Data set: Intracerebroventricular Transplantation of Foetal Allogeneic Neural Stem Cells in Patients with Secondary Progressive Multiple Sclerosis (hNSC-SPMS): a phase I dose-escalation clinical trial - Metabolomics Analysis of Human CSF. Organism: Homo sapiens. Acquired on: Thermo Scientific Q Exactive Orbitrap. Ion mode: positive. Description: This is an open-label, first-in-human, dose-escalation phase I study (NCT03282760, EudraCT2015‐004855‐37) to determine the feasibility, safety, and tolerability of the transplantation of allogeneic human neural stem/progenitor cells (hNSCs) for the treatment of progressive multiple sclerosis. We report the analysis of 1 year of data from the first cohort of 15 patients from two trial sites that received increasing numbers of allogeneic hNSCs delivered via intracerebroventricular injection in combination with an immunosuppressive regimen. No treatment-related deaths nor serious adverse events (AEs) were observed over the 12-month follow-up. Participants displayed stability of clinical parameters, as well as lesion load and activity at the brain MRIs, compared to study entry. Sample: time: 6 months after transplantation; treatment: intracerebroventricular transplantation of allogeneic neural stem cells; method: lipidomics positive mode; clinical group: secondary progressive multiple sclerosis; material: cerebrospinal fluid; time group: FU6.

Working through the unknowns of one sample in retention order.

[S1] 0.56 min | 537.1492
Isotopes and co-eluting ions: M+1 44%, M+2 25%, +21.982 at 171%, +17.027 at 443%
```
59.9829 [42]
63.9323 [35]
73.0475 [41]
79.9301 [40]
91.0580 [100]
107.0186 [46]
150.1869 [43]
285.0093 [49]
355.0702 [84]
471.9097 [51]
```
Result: Likely siloxane background ion. A better scan would help confirm this.

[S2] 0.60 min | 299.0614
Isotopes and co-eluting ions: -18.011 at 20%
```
135.0029 [11]
235.2317 [3]
283.0301 [7] (C11H12N2O3PS+)
293.9016 [3]
299.0615 [100] (precursor)
```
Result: Tentative composition C12H16N2O3PS+.
Possible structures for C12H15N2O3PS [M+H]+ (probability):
Quinalphos, CCOP(=S)(OCC)Oc1cnc2ccccc2n1: 37%
none of these: 63%

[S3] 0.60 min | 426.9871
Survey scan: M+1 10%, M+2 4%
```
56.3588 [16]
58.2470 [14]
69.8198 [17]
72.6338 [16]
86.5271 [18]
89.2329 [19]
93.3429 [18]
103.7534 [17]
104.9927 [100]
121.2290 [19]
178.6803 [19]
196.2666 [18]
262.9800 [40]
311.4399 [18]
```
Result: Likely inorganic or metal-containing ion. A better scan would help confirm this.

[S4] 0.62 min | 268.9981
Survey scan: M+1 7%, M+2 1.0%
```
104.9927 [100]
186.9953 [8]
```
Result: Probably not a sample metabolite as such: salt cluster ion, C6H9O6Na4+.

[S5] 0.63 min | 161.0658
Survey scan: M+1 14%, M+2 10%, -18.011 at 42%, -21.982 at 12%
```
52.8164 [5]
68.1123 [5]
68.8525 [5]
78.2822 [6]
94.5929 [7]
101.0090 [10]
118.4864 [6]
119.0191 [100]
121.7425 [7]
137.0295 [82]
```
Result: Probably not a sample metabolite as such: magnesium adduct ion, MgC5H13O4+.

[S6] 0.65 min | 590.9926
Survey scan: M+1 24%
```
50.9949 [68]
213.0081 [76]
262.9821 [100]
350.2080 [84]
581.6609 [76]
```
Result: Likely inorganic or metal-containing ion. A better scan would help confirm this.

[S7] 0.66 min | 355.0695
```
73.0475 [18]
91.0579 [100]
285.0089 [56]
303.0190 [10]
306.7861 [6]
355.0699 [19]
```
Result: Likely siloxane background ion.

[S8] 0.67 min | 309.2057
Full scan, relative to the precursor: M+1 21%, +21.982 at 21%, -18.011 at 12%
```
63.0059 [20]
66.0829 [25]
78.8918 [28]
85.0290 [100] (C4H5O2+)
115.0394 [72] (C5H7O3+)
160.0040 [29]
183.8920 [30]
221.1171 [87] (C13H17O3+)
226.9899 [29]
232.1205 [29]
252.2412 [27]
```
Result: Tentative composition C18H29O4+. A better scan would help confirm this.

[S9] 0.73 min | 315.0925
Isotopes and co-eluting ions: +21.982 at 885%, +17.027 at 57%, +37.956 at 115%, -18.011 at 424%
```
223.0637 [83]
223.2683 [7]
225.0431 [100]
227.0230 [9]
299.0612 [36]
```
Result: Likely siloxane background ion.

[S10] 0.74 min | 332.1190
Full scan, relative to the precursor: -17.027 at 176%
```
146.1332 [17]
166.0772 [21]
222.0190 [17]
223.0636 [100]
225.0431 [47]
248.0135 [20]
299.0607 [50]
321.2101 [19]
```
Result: Likely siloxane background ion.

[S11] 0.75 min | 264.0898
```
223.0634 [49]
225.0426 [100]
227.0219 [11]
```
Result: Likely siloxane background ion.

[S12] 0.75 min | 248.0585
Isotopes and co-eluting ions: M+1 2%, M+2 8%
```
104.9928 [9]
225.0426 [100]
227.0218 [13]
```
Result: Likely siloxane background ion.

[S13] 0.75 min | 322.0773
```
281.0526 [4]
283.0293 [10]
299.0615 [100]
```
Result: Likely siloxane background ion.

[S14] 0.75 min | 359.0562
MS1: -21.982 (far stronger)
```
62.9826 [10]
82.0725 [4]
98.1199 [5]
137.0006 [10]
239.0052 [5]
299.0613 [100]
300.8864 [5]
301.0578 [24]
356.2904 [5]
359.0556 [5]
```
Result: Likely siloxane background ion.

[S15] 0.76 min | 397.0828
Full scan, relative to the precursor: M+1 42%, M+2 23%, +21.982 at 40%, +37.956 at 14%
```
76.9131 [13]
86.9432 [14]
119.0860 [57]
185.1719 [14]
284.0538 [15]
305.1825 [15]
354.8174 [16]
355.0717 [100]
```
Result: Likely siloxane background ion. A better scan would help confirm this.
